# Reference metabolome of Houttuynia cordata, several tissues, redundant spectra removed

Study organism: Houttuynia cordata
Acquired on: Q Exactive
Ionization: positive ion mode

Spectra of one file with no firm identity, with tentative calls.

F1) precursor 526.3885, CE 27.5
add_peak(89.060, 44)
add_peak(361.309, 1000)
Tentative formulas, best first: C33H52NO4+ (score 0.84, explains 85%). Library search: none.

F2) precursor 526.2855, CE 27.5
add_peak(81.070, 286) <C6H9+>
add_peak(85.029, 43) <C4H5O2+>
add_peak(95.086, 352) <C7H11+>
add_peak(97.029, 45) <C5H5O2+>
add_peak(115.039, 75) <C5H7O3+>
add_peak(133.049, 63) <C5H9O4+>
add_peak(137.132, 1000) <C10H17+>
add_peak(197.153, 263) <C12H21O2+>
Tentative composition C23H44NO12+.

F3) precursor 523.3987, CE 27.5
add_peak(57.071, 297) <C4H9+>
add_peak(67.055, 216) <C5H7+>
add_peak(71.086, 224) <C5H11+>
add_peak(81.034, 280) <C5H5O+>
add_peak(81.070, 234) <C6H9+>
add_peak(83.086, 194) <C6H11+>
add_peak(95.086, 190) <C7H11+>
add_peak(193.122, 260) <C12H17O2+>
add_peak(211.133, 341) <C12H19O3+>
add_peak(523.399, 1000) <precursor>
Tentative composition C31H55O6+.

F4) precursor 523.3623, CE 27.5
add_peak(55.055, 775) <C4H7+>
add_peak(67.055, 951) <C5H7+>
add_peak(79.055, 667) <C6H7+>
add_peak(81.070, 1000) <C6H9+>
add_peak(97.102, 936) <C7H13+>
add_peak(125.096, 802) <C8H13O+>
add_peak(227.127, 772) <C12H19O4+>
add_peak(245.138, 964) <C12H21O5+>
add_peak(261.221, 696) <C18H29O+>
add_peak(335.257, 870) <C21H35O3+>
Tentative composition C30H51O7+.

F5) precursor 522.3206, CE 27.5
add_peak(191.085, 199) <C15H11+>
add_peak(219.080, 173) <C16H11O+>
add_peak(222.067, 252) <C15H10O2+•>
add_peak(237.090, 295) <C16H13O2+>
add_peak(265.086, 770) <C17H13O3+>
add_peak(282.088, 280) <C17H14O4+•>
add_peak(297.112, 709) <C18H17O4+>
add_peak(324.123, 279) <C19H18NO4+>
add_peak(340.154, 129) <C20H22NO4+>
add_peak(522.320, 1000) <precursor>
Tentative composition C32H44NO5+.

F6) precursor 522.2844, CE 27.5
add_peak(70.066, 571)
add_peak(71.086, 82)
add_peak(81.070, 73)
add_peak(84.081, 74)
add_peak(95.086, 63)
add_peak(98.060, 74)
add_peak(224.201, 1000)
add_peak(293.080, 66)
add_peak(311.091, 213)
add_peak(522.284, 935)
Tentative formulas, best first: C31H40NO6+ (score 0.80, explains 90%). If C31H40NO6+: main product ions: 311.091 C18H15O5+, 293.080 C18H13O4+, 224.201 C14H26NO+, 98.060 C5H8NO+, 95.086 C7H11+, 84.081 C5H10N+, 81.070 C6H9+, 71.086 C5H11+, 70.066 C4H8N+. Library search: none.

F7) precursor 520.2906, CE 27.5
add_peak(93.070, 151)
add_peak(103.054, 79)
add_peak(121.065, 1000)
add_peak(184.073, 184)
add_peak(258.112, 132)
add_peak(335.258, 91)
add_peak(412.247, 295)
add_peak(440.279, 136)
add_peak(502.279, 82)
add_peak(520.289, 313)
Tentative formulas, best first: C28H42NO8+ (score 0.89, explains 86%). Top candidate: [M+H]+ of C28H41NO8. If C28H42NO8+: peaks explained: 502.279 C28H40NO7+, 440.279 C27H38NO4+, 412.247 C25H34NO4+, 335.258 C21H35O3+, 258.112 C15H16NO3+, 121.065 C8H9O+, 103.054 C8H7+, 93.070 C7H9+. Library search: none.

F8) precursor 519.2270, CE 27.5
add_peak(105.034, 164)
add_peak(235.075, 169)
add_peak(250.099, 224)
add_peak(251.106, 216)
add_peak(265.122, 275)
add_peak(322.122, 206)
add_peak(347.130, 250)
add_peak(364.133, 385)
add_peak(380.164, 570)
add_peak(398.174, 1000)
Tentative formulas, best first: C33H31N2O4+ (score 0.40, explains 100%). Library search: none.

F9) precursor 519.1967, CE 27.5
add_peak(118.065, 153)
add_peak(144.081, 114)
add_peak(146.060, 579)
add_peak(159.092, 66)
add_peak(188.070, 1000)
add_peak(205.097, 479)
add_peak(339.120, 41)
Small ions: 159.092 C10H11N2+, 144.081 C10H10N+, 118.065 C8H8N+. Tentative formulas, best first: C25H31N2O10+ (score 0.36, explains 85%). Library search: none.

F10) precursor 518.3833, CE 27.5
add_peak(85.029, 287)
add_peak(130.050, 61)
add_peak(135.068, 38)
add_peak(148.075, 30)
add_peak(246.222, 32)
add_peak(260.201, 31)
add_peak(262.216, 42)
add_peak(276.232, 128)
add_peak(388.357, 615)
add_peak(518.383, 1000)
Tentative formulas, best first: C31H52NO5+ (score 0.84, explains 94%). If C31H52NO5+: fragments: 388.357 C26H46NO+, 276.232 C18H30NO+, 262.216 C17H28NO+, 260.201 C17H26NO+, 246.222 C17H28N+, 148.075 C9H10NO+, 130.050 C5H8NO3+, 85.029 C4H5O2+. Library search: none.

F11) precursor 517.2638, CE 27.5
add_peak(85.029, 87) <C4H5O2+>
add_peak(107.086, 136) <C8H11+>
add_peak(121.101, 106) <C9H13+>
add_peak(133.101, 1000) <C10H13+>
add_peak(135.080, 131) <C9H11O+>
add_peak(137.096, 547) <C9H13O+>
add_peak(149.132, 104) <C11H17+>
add_peak(163.039, 168) <C9H7O3+>
add_peak(191.143, 538) <C13H19O+>
add_peak(209.153, 336) <C13H21O2+>
Tentatively Gusanlungionoside A, CC1=CC(=O)CC(C)(C)C1C=CC(C)OC1OC(CO)C(O)C(O)C1OC1OC(C)C(O)C(O)C1O or a related isomer (C25H40O11, [M+H]+). Likely class: Fatty Acyls.
Candidates for C25H40O11 [M+H]+, with the chance of each: Gusanlungionoside A, CC1=CC(=O)CC(C)(C)C1C=CC(C)OC1OC(CO)C(O)C(O)C1OC1OC(C)C(O)C(O)C1O (0.06); Eriojaposide B, CC1=CC(=O)CC(C)(C)C1C=CC(C)OC1OC(COC2OC(C)C(O)C(O)C2O)C(O)C(O)C1O (0.04); something else (0.90)

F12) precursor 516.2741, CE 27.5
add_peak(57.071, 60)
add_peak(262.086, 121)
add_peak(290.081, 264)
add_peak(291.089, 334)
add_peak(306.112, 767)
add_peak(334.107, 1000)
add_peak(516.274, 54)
Tentative formulas, best first: C32H38NO5+ (score 0.88, explains 93%). If C32H38NO5+: fragments: 334.107 C20H16NO4+, 306.112 C19H16NO3+, 290.081 C18H12NO3+, 262.086 C17H12NO2+, 57.071 C4H9+. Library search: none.

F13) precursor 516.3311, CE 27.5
add_peak(57.071, 87) <C4H9+>
add_peak(85.065, 100) <C5H9O+>
add_peak(91.055, 169) <C7H7+>
add_peak(111.081, 85) <C7H11O+>
add_peak(127.075, 70) <C7H11O2+>
add_peak(133.101, 1000) <C10H13+>
add_peak(149.096, 272) <C10H13O+>
add_peak(153.091, 73) <C9H13O2+>
add_peak(171.101, 196) <C9H15O3+>
add_peak(189.112, 215) <C9H17O4+>
Likely formula C30H42O6 ([M+NH4]+, ion C30H46NO6+).

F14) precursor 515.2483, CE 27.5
add_peak(69.034, 258) <C4H5O+>
add_peak(85.029, 598) <C4H5O2+>
add_peak(97.029, 239) <C5H5O2+>
add_peak(109.029, 194) <C6H5O2+>
add_peak(127.039, 203) <C6H7O3+>
add_peak(173.132, 369) <C13H17+>
add_peak(191.143, 1000) <C13H19O+>
add_peak(249.054, 183) <C16H9O3+>
add_peak(295.060, 375)
add_peak(323.055, 398)
Tentative composition C25H39O11+.

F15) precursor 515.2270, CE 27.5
add_peak(187.039, 74) <C11H7O3+>
add_peak(199.039, 40) <C12H7O3+>
add_peak(200.046, 65)
add_peak(201.054, 61) <C12H9O3+>
add_peak(213.054, 69) <C13H9O3+>
add_peak(239.070, 47) <C15H11O3+>
add_peak(313.179, 81) <C20H25O3+>
add_peak(341.174, 1000) <C21H25O4+>
add_peak(359.185, 42) <C21H27O5+>
Tentative composition C28H35O9+.
